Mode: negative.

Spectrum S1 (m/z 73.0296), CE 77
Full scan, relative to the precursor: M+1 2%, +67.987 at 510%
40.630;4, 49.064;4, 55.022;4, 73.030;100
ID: Ion formula C3H5O2-; adduct and structure open. May be an in-source fragment. Elutes at 749 s.

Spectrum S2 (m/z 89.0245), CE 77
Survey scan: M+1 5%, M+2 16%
41.003;16 C2HO-, 43.019;56 C2H3O-, 49.666;8, 56.571;8, 64.480;10, 89.025;100 C3H5O3- (precursor)
ID: Ion formula C3H5O3-; adduct and structure open. Elutes at 749 s.

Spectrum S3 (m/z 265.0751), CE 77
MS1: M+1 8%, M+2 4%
57.918;23, 59.014;100 C2H3O2-, 68.143;24, 70.298;22, 73.294;21, 96.960;40 HO4S-, 122.687;20, 197.641;22
ID: Ion formula probably C10H17O6S-. Elutes at 749 s.

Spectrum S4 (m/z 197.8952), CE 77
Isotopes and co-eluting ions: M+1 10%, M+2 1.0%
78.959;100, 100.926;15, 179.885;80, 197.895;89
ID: Reads as inorganic or metal-containing ion. Elutes at 749 s.

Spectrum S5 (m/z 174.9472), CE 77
61.765;2, 76.271;2, 78.959;100 O3P-, 80.215;2, 149.776;2, 150.527;3, 174.948;4 CH4O6PS- (precursor)
ID: Ion formula probably CH4O6PS-. A better scan would help confirm this. Elutes at 750 s.

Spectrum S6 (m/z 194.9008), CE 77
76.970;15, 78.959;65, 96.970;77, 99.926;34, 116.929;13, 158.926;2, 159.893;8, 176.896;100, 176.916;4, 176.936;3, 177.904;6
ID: Reads as inorganic or metal-containing ion. The spectrum may be mixed. Elutes at 750 s.

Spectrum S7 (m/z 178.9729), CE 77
78.959;100 O3P-, 96.970;12 H2O4P-
ID: Ion formula probably C2H5NaO6P-. This ion alone may not settle the call. The spectrum may be mixed. Elutes at 750 s.

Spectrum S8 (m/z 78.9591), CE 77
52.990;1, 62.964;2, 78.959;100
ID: Ion formula probably CClO2-. A better scan would help confirm this. Elutes at 750 s.

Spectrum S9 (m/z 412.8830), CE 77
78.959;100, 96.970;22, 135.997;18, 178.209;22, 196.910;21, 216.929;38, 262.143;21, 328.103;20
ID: Reads as inorganic or metal-containing ion. A better scan would help confirm this. Elutes at 751 s.

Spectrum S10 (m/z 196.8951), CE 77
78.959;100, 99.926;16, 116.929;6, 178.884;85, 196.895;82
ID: Reads as inorganic or metal-containing ion. Elutes at 751 s.

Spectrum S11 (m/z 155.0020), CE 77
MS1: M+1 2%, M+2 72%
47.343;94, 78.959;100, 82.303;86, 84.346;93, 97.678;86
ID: Ion formula probably C3H7O5S-. A better scan would help confirm this. Much of the strong signal is not assigned to this ion. Elutes at 751 s.

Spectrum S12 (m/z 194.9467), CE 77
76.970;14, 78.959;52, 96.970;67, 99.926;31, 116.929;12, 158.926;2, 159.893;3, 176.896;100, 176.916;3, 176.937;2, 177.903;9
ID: Reads as inorganic or metal-containing ion. The spectrum may be mixed. Elutes at 752 s.

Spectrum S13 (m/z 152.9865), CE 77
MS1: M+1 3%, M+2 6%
71.014;16 C3H3O2-, 79.957;11, 80.965;100 HO3S-, 116.883;5, 152.987;42 C3H5O5S- (precursor)
ID: Tentatively 3-Sulfopropanoic acid, O=C(O)CCS(=O)(=O)O (C3H6O5S, [M-H]-). Likely class: Organic sulfonic acids and derivatives. Elutes at 752 s.
Candidates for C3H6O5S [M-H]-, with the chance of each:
3-Sulfopropanoic acid, O=C(O)CCS(=O)(=O)O (0.58)
3-hydroxy-2-oxopropane-1-sulfonic acid, O=C(CO)CS(=O)(=O)O (0.05)
not listed (0.37)

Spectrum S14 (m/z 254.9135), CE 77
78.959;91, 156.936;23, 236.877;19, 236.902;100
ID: Reads as inorganic or metal-containing ion. The spectrum may be mixed. Elutes at 752 s.

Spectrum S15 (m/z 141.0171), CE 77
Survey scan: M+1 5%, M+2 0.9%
59.014;100 C2H3O2-
ID: Ion formula probably C4H6NaO4-. This ion alone may not settle the call. Elutes at 753 s.

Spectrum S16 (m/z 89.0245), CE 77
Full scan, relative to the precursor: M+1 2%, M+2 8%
43.019;40 C2H3O-, 54.089;9, 89.025;100 C3H5O3- (precursor)
ID: Ion formula C3H5O3-; adduct and structure open. A better scan would help confirm this. Elutes at 753 s.

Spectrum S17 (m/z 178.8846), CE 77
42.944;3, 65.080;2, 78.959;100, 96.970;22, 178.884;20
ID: Reads as inorganic or metal-containing ion. The spectrum may be mixed. Elutes at 753 s.

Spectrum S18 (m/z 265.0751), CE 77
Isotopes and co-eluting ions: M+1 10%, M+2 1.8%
59.014;100 C2H3O2-, 93.885;30, 96.960;64 HO4S-
ID: Ion formula probably C10H17O6S-. Elutes at 753 s.

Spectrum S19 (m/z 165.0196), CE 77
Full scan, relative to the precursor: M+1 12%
48.280;20, 72.477;19, 121.030;100 C7H5O2-, 138.418;16, 153.086;19, 153.418;20
ID: Ion C8H5O4-, likely [M-H]- of C8H6O4; structure open. A better scan would help confirm this. Elutes at 753 s.
Candidates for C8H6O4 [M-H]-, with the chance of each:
Piperonylic Acid, O=C(O)c1ccc2c(c1)OCO2 (0.13)
Terephthalic acid, O=C(O)c1ccc(C(=O)O)cc1 (0.07)
not listed (0.80)

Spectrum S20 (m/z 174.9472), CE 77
78.959;100 O3P-, 100.857;3, 117.820;3, 174.948;5 CH4O6PS- (precursor)
ID: Ion formula probably CH4O6PS-. A better scan would help confirm this. Elutes at 754 s.

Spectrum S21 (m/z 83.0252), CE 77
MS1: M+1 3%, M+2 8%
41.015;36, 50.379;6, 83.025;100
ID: Ion C3H3N2O-, likely [M-H]- of C3H4N2O; structure open. A better scan would help confirm this. Elutes at 754 s.
Candidates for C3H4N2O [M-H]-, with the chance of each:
1,3-Dihydroimidazol-2-one, O=c1[nH]cc[nH]1 (0.10)
not listed (0.90)

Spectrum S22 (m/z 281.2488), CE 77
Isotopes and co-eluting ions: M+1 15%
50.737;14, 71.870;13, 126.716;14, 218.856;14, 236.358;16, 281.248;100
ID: Ion formula probably C18H33O2-. A better scan would help confirm this. Elutes at 754 s.

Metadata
Organism or sample type: Escherichia coli
Instrument: Thermo Orbitrap Exploris 240
Run details: strain: clinical isolate; time: 4 h; material: bacterial cell pellet; treatment: untreated growth control
Project: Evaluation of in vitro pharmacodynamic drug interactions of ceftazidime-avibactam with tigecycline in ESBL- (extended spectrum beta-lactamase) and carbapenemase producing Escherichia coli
